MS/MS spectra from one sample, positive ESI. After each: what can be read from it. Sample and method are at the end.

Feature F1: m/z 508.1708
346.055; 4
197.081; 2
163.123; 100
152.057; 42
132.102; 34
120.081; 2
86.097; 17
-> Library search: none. No formula scored well. By mass alone: 163.123 C10H15N2+, 132.102 C6H14NO2+, 86.097 C5H12N+. Retention time: 2.3 min.

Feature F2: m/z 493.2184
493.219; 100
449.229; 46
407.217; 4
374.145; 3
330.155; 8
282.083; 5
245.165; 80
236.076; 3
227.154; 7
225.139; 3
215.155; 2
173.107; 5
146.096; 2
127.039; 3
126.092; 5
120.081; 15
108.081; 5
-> Tentative composition C24H33N2O9+. Another ion of the same compound would help confirm this. Retention time: 2.0 min.
Peak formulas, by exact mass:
- 108.081 = C7H10N+
- 120.081 = C8H10N+
- 126.092 = C7H12NO+
- 173.107 = C11H13N2+
- 227.154 = C15H19N2+
- 245.165 = C15H21N2O+
- 330.155 = C15H24NO7+
- 407.217 = C21H31N2O6+
- 449.229 = C23H33N2O7+
- 493.219 = precursor

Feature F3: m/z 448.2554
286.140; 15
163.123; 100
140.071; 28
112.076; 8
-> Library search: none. Candidate ion formulas, none certain: C22H34N5O5+ 0.34. By mass alone: 163.123 C10H15N2+, 140.071 C7H10NO2+, 112.076 C6H10NO+. Retention time: 2.3 min.

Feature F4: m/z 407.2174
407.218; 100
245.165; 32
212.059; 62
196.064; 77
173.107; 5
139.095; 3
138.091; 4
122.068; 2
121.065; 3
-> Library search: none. Candidate ion formulas, none certain: C21H31N2O6+ 0.63. Assuming C21H31N2O6+: main product ions: 245.165 C15H21N2O+, 173.107 C11H13N2+, 138.091 C8H12NO+. Losses from the precursor: C6H10O5 to 245.165. Retention time: 1.9 min.

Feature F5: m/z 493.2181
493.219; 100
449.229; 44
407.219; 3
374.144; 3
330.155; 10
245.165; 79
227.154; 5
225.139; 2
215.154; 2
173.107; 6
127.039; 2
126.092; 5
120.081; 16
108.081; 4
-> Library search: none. Candidate ion formulas, none certain: C24H33N2O9+ 0.60. Assuming C24H33N2O9+: peaks explained: 449.229 C23H33N2O7+, 407.219 C21H31N2O6+, 374.144 C16H24NO9+, 330.155 C15H24NO7+, 245.165 C15H21N2O+, 227.154 C15H19N2+, 173.107 C11H13N2+, 126.092 C7H12NO+, 120.081 C8H10N+, 108.081 C7H10N+. Losses from the precursor: CO2 to 449.229. Retention time: 2.6 min.

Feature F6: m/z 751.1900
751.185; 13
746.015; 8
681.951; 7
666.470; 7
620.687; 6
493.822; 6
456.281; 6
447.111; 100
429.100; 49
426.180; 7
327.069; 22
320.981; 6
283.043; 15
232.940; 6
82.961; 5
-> C28H40NaO22+; most likely C28H40O22 as [M+Na]+. No structure assigned. Another ion of the same compound would help confirm this. Retention time: 2.9 min.
Peak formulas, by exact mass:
- 283.043 = C10H12NaO8+
- 327.069 = C12H16NaO9+
- 447.111 = C16H24NaO13+
- 751.185 = precursor

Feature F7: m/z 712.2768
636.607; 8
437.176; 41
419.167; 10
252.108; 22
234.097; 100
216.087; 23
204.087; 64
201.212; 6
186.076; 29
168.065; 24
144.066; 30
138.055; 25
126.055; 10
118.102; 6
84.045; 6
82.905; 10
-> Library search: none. Candidate ion formulas, none certain: C28H46N3O18+ 0.20; C40H42NO11+ 0.12. By mass alone: 168.065 C8H10NO3+, 144.066 C6H10NO3+, 138.055 C7H8NO2+, 126.055 C6H8NO2+. Retention time: 2.3 min.

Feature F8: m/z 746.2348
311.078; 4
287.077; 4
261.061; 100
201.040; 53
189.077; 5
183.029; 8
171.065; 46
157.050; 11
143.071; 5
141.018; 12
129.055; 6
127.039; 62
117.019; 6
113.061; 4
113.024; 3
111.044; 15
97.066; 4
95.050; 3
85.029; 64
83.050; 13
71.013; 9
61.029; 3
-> C28H44NO22+; most likely C28H40O22 as [M+NH4]+. No structure assigned. Retention time: 2.9 min.
Peak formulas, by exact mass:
- 71.013 = C3H3O2+
- 83.050 = C5H7O+
- 85.029 = C4H5O2+
- 111.044 = C6H7O2+
- 117.019 = C4H5O4+
- 127.039 = C6H7O3+
- 129.055 = C6H9O3+
- 141.018 = C6H5O4+
- 143.071 = C7H11O3+
- 157.050 = C7H9O4+
- 171.065 = C8H11O4+
- 183.029 = C8H7O5+
- 189.077 = C8H13O5+
- 201.040 = C8H9O6+
- 261.061 = C10H13O8+
- 287.077 = C12H15O8+

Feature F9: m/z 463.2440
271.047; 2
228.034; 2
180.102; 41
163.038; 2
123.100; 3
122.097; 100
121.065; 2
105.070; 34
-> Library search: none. No formula scored well. By mass alone: 122.097 C8H12N+, 105.070 C8H9+. Retention time: 3.0 min.

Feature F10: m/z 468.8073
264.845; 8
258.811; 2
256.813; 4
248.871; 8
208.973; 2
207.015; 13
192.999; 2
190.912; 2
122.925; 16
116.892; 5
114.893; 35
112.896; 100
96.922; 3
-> Likely inorganic or metal-containing ion. Retention time: 1.9 min.

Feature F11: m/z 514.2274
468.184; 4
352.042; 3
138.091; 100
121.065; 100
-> Tentative composition C24H36NO11+. A better scan would help confirm this. Retention time: 2.3 min.
Peak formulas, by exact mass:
- 121.065 = C8H9O+
- 138.091 = C8H12NO+

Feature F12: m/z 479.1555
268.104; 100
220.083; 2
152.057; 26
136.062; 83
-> C22H24N4NaO7+; most likely C22H24N4O7 as [M+Na]+. No structure assigned. Another ion of the same compound would help confirm this. Retention time: 1.9 min.

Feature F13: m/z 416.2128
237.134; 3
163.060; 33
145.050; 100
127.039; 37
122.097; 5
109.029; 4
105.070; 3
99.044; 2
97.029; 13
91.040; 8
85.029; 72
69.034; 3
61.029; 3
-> [M+NH4]+ of C16H30O11; a weak lead is CCCCOC1OC(CO)C(OC2OC(CO)C(O)C(O)C2O)C(O)C1O or something close to it. Retention time: 3.0 min.
Possible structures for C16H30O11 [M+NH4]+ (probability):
- 0.34 CCCCOC1OC(CO)C(OC2OC(CO)C(O)C(O)C2O)C(O)C1O
- 0.66 other
Peak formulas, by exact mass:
- 85.029 = C4H5O2+
- 91.040 = C3H7O3+
- 97.029 = C5H5O2+
- 109.029 = C6H5O2+
- 127.039 = C6H7O3+
- 145.050 = C6H9O4+
- 163.060 = C6H11O5+

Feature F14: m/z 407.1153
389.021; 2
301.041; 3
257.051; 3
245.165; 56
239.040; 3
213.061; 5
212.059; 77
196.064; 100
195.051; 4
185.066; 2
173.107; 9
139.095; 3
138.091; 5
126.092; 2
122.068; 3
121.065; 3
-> Tentative composition C14H24NaO12+. A better scan would help confirm this. Much of the strong signal is not assigned to this ion. Retention time: 2.0 min.

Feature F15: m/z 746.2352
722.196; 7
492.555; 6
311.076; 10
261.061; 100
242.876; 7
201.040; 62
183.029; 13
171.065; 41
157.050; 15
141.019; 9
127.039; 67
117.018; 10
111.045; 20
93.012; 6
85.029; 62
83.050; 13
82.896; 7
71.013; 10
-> C28H44NO22+; most likely C28H40O22 as [M+NH4]+. No structure assigned. Retention time: 2.5 min.
Peak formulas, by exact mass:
- 71.013 = C3H3O2+
- 83.050 = C5H7O+
- 85.029 = C4H5O2+
- 111.045 = C6H7O2+
- 117.018 = C4H5O4+
- 127.039 = C6H7O3+
- 141.019 = C6H5O4+
- 157.050 = C7H9O4+
- 171.065 = C8H11O4+
- 183.029 = C8H7O5+
- 201.040 = C8H9O6+
- 261.061 = C10H13O8+
- 311.076 = C14H15O8+

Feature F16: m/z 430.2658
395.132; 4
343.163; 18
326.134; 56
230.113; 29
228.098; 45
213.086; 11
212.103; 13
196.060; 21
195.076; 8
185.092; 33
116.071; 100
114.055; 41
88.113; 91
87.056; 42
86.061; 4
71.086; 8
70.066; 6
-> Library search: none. Candidate ion formulas, none certain: C19H36N5O6+ 0.35. By mass alone: 116.071 C5H10NO2+, 114.055 C5H8NO2+, 88.113 C5H14N+, 87.056 C3H7N2O+. Retention time: 2.4 min.

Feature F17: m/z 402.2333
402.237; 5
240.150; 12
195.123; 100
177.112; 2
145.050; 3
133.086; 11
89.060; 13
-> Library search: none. Candidate ion formulas, none certain: C16H36NO10+ 0.68. The first would be C16H32O10 as [M+NH4]+. Assuming C16H36NO10+: main product ions: 195.123 C8H19O5+, 133.086 C6H13O3+, 89.060 C4H9O2+. Retention time: 2.3 min.

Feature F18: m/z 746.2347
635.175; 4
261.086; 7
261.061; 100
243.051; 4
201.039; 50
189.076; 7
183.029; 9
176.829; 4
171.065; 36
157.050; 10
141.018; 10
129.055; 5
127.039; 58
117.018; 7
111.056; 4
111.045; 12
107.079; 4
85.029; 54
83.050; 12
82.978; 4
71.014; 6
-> C28H44NO22+; most likely C28H40O22 as [M+NH4]+. No structure assigned. Retention time: 2.0 min.
Peak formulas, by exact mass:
- 71.014 = C3H3O2+
- 83.050 = C5H7O+
- 85.029 = C4H5O2+
- 111.045 = C6H7O2+
- 117.018 = C4H5O4+
- 127.039 = C6H7O3+
- 129.055 = C6H9O3+
- 141.018 = C6H5O4+
- 157.050 = C7H9O4+
- 171.065 = C8H11O4+
- 183.029 = C8H7O5+
- 189.076 = C8H13O5+
- 201.039 = C8H9O6+
- 261.061 = C10H13O8+

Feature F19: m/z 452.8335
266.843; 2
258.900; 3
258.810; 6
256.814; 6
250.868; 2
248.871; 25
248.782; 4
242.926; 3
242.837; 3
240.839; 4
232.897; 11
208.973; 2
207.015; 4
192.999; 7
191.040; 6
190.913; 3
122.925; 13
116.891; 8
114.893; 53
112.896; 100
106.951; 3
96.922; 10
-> Likely inorganic or metal-containing ion. Retention time: 1.9 min.

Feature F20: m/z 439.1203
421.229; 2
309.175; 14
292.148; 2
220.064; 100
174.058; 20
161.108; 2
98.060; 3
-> The ion at 220.064 would be the monomer if this is a proton-bound dimer. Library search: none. Candidate ion formulas, none certain: C16H27N2O8S2+ 0.22. Retention time: 2.4 min.

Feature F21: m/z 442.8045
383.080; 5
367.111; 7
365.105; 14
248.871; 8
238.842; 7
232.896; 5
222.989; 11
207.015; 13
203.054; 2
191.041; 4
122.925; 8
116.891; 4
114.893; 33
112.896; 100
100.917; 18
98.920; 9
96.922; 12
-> Likely inorganic or metal-containing ion. Retention time: 1.9 min.

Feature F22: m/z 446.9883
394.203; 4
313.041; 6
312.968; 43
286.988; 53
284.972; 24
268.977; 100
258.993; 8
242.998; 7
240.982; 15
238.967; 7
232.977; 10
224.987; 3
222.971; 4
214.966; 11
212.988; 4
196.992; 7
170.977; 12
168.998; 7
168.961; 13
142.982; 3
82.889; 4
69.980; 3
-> Likely inorganic or metal-containing ion. Retention time: 2.2 min.

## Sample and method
Source given for the study: Viridiplantae
Instrument: Orbitrap Fusion
Setting: botanical garden, adult live plants
Project: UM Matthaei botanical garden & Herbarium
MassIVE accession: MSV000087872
